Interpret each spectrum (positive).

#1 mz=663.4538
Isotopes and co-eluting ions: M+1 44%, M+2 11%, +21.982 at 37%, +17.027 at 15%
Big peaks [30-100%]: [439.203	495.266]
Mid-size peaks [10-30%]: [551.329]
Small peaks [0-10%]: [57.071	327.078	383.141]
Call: Ion formula C42H64O4P+; adduct and structure open. Elutes at 13.0 min. Collision energy 30.

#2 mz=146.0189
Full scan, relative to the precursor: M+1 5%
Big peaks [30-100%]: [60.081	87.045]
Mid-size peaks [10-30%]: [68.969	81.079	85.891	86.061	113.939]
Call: Not annotated. Elutes at 13.0 min. Collision energy 30.

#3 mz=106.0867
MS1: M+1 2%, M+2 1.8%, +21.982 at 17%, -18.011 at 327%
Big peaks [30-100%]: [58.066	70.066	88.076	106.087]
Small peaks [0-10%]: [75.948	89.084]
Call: Likely Diethanolamine, OCCNCCO (C4H11NO2, [M+H]+). Class: Organonitrogen compounds. Elutes at 13.0 min. Collision energy 30.
Candidates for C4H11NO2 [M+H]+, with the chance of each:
Diethanolamine, OCCNCCO, p=71%
none of these, p=29%
Peak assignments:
m/z 58.066 C3H8N+
m/z 70.066 C4H8N+
m/z 88.076 C4H10NO+
m/z 106.087 C4H12NO2+ (precursor)

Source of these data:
Source: Mus musculus
Acquired on: Thermo Q Exactive HF-X Orbitrap
This injection: extract: acetonitrile/methanol/water 4/4/2; method: HILIC positive mode; genotype: wild type; treatment: fed (control); material: Liver; chromatography: HILIC; Merck ZIC-HILIC (2.1x100 mm, 3.5 μm)
Dataset: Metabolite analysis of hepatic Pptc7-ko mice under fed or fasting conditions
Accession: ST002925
